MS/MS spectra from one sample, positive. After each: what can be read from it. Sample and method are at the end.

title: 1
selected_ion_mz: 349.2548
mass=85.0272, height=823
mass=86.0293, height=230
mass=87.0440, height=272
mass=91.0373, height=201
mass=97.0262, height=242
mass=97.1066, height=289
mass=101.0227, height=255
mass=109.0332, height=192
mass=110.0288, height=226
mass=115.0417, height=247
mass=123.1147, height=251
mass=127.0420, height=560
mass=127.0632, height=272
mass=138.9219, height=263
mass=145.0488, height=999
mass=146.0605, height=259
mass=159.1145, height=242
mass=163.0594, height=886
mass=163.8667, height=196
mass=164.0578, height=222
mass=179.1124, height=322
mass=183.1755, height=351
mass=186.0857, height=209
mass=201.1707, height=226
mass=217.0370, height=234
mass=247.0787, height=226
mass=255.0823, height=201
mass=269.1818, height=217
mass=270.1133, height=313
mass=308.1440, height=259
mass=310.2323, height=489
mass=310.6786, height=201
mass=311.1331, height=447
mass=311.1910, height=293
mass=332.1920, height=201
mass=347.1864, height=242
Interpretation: Ion formula C18H37O6+; adduct and structure open. A better scan would help confirm this. Much of the strong signal is not assigned to this ion. Observed at 315 s.

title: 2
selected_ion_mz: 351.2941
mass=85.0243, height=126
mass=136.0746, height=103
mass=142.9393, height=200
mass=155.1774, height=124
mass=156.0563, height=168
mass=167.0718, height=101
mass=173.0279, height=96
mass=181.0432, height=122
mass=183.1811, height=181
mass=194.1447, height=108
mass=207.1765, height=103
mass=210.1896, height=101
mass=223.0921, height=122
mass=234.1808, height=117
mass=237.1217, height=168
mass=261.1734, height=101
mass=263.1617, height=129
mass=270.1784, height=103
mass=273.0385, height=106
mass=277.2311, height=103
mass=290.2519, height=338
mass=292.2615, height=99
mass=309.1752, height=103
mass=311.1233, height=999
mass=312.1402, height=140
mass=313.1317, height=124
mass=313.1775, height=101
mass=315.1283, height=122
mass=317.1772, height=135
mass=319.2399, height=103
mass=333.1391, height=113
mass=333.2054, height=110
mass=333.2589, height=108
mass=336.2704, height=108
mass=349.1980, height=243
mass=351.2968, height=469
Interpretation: Tentative composition C19H40N2NaO2+. Another ion of the same compound would help confirm this. Much of the strong signal is not assigned to this ion. Observed at 324 s.

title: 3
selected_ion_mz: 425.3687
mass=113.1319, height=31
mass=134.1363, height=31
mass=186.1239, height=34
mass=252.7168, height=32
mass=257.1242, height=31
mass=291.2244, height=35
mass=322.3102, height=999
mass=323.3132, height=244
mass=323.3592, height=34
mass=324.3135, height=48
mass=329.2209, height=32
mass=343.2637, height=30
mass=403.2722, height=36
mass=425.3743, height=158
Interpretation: Tentatively CCCCCCCCC=CCCCCCCCC(=O)NCCC[N+](C)(C)CC(=O)O or a related isomer (C25H48N2O3, [M+H]+). Confidence 0.64. Observed at 359 s.
Assigned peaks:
322.3102 = C21H40NO+ (loss of C4H9NO2)
425.3743 = C25H49N2O3+ (precursor)
Chance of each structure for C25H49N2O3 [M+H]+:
CCCCCCCCC=CCCCCCCCC(=O)NCCC[N+](C)(C)CC(=O)O 0.64
not listed 0.36

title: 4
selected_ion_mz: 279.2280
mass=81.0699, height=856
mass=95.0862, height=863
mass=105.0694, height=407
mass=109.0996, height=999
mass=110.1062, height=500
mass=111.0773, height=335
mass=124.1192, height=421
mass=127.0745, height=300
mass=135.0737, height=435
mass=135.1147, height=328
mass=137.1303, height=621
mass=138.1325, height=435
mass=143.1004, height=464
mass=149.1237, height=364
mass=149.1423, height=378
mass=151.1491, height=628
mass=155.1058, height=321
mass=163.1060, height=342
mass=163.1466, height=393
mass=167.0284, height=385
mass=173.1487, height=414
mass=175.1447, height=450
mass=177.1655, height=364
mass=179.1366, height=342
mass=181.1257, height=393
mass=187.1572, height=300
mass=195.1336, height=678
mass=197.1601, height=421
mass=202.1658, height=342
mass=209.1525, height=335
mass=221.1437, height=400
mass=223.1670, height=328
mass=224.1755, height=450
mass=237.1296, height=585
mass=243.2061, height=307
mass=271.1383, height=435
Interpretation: Ion formula C18H31O2+; adduct and structure open. A better scan would help confirm this. Much of the strong signal is not assigned to this ion. Observed at 360 s.

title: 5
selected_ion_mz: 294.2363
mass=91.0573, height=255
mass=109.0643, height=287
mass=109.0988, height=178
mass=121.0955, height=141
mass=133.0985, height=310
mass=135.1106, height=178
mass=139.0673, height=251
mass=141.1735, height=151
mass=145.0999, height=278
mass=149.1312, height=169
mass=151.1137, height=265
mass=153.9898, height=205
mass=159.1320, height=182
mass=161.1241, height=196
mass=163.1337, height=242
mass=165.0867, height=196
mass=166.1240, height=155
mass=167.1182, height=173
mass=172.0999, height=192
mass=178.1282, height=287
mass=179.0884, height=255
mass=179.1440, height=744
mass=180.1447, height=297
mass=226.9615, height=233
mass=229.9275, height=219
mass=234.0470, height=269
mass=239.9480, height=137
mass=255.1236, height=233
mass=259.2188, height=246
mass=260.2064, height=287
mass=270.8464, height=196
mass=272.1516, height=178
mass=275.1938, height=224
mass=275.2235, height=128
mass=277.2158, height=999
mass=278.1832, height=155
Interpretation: Tentative composition C16H33NNaO2+. Another ion of the same compound would help confirm this. Observed at 369 s.

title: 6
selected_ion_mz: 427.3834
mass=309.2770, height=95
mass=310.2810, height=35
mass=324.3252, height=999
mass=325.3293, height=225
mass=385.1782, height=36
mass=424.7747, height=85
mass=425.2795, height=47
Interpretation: Ion C25H51N2O3+, likely [M+H]+ of C25H50N2O3; structure open. Confidence 0.72. Observed at 388 s.
Assigned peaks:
309.2770 = C20H37O2+ (loss of C5H14N2O)
324.3252 = C21H42NO+ (loss of C4H9NO2)
Chance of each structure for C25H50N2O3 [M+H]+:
carboxymethyl-dimethyl-[3-(octadecanoylamino)propyl]azanium, CCCCCCCCCCCCCCCCCC(=O)NCCC[N+](C)(C)CC(=O)[O-] 0.49
CC(C)CCCCCCCCCCCCCCC(=O)NCCC[N+](C)(C)CC(=O)[O-] 0.05
not listed 0.46

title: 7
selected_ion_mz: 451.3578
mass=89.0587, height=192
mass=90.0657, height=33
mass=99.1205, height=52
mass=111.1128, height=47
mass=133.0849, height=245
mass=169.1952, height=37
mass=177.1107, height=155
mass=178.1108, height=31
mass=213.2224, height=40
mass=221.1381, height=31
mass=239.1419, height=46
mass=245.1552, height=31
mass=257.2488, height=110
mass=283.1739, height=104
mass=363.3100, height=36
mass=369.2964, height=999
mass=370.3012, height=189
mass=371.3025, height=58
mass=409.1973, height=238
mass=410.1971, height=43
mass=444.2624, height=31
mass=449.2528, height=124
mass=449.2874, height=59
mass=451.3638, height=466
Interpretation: Ion C24H51O7+, likely [M+H]+ of C24H50O7; structure open. Likely class: Organooxygen compounds. A better scan would help confirm this. Confidence 0.72. Observed at 400 s.
Assigned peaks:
213.2224 = C14H29O+
257.2488 = C16H33O2+ (loss of C8H18O5)
283.1739 = C12H27O7+ (loss of C12H24)
369.2964 = C22H41O4+ (loss of C2H10O3)
451.3638 = C24H51O7+ (precursor)
Chance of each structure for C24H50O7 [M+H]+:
Hexaethylene glycol monododecyl ether, CCCCCCCCCCCCOCCOCCOCCOCCOCCOCCO 0.33
not listed 0.67

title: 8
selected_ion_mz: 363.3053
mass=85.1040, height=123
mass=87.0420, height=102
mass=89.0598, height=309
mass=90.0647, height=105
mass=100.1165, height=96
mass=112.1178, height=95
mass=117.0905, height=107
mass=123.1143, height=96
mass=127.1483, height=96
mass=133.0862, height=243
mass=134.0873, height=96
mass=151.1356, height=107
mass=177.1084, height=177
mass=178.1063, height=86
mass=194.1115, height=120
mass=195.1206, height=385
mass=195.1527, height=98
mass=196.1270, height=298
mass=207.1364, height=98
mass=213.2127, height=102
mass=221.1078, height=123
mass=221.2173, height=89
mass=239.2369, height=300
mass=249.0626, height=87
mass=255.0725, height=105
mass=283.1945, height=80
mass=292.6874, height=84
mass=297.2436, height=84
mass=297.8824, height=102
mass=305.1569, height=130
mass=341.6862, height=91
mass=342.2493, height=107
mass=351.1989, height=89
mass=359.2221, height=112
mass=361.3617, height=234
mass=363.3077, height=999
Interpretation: Tentative composition C20H43O5+. A better scan would help confirm this. Much of the strong signal is not assigned to this ion. Observed at 406 s.

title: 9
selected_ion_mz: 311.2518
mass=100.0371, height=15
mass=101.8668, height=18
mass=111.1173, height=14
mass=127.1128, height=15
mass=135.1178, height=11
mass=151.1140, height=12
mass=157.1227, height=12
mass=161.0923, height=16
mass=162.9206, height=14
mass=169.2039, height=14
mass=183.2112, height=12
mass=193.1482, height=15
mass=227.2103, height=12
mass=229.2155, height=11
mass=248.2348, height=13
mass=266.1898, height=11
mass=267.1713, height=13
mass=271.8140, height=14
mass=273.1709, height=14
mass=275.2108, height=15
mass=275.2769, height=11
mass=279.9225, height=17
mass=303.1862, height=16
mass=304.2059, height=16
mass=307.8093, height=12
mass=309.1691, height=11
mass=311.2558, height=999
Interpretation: Tentative composition C17H36NaO3+. Another ion of the same compound would help confirm this. Observed at 431 s.

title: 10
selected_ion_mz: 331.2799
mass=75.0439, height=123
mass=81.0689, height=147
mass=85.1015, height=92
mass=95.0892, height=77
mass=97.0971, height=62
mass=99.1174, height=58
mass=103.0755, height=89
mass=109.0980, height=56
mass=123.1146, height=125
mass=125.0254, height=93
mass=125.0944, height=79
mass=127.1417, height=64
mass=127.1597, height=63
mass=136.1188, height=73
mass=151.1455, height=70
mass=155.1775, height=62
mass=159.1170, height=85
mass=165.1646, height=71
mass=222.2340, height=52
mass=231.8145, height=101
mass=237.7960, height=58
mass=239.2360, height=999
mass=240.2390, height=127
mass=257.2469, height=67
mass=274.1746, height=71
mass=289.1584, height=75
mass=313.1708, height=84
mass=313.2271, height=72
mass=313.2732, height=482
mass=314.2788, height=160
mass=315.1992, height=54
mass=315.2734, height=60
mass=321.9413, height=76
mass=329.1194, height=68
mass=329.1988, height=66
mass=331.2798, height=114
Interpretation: Tentative composition C19H39O4+. A better scan would help confirm this. Confidence 0.72. Observed at 439 s.
Assigned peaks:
75.0439 = C3H7O2+
81.0689 = C6H9+
85.1015 = C6H13+
99.1174 = C7H15+
103.0755 = C5H11O2+
125.0944 = C8H13O+
155.1775 = C11H23+ (loss of C8H16O4)
159.1170 = C12H15+ (loss of C7H24O4)
165.1646 = C12H21+ (loss of C7H18O4)
239.2360 = C16H31O+ (loss of C3H8O3)
257.2469 = C16H33O2+ (loss of C3H6O2)
313.2732 = C19H37O3+ (loss of H2O)

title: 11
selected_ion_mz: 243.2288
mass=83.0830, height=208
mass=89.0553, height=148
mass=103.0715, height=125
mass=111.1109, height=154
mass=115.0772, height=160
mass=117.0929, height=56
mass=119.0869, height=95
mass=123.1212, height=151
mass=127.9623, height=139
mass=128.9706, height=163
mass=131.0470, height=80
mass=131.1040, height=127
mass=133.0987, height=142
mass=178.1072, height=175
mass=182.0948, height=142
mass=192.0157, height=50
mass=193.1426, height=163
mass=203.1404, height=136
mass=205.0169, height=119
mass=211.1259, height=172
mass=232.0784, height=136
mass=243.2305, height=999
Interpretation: Tentative composition C15H31O2+. A better scan would help confirm this. Much of the strong signal is not assigned to this ion. Observed at 451 s.

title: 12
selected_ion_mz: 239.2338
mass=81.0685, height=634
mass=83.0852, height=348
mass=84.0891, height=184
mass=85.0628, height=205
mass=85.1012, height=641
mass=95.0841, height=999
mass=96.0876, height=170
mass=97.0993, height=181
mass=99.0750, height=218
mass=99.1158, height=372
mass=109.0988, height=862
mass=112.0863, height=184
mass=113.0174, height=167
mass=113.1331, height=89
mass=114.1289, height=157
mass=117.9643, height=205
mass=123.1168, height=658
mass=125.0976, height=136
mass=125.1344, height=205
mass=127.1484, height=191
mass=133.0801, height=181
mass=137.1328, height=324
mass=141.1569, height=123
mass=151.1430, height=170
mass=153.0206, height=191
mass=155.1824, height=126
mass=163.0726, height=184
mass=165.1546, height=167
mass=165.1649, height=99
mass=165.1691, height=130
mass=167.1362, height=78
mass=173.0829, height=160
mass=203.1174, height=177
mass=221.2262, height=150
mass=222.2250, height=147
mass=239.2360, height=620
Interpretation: Ion C16H31O+, likely [M+H]+ of C16H30O; structure open. Confidence 0.71. Observed at 470 s.
Assigned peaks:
81.0685 = C6H9+ (loss of C10H22O)
83.0852 = C6H11+ (loss of C10H20O)
85.0628 = C5H9O+ (loss of C11H22)
85.1012 = C6H13+ (loss of C10H18O)
95.0841 = C7H11+ (loss of C9H20O)
97.0993 = C7H13+ (loss of C9H18O)
99.1158 = C7H15+ (loss of C9H16O)
113.1331 = C8H17+ (loss of C8H14O)
123.1168 = C9H15+ (loss of C7H16O)
125.0976 = C8H13O+ (loss of C8H18)
127.1484 = C9H19+ (loss of C7H12O)
137.1328 = C10H17+ (loss of C6H14O)
165.1649 = C12H21+ (loss of C4H10O)
221.2262 = C16H29+ (loss of H2O)
239.2360 = C16H31O+ (precursor)

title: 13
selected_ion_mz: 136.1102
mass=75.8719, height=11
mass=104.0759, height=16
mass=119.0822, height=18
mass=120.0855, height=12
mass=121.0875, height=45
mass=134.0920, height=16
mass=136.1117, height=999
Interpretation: Ion formula C9H14N+; adduct and structure open. Observed at 543 s.

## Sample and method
Organism: Homo sapiens
Mass spectrometer: maXis
Study design: Molecular traces left on hands and phones were sampled from volunteers, repeated 4 months after a first collection. The study asks how stable personal skin and lifestyle chemistry is on hands and phones over time.
Sample metadata: material: hand skin swab; method: maXis Impact, ESI positive; time: 4 months after first collection (Time2); extract: ethanol-water (1:1)
Study: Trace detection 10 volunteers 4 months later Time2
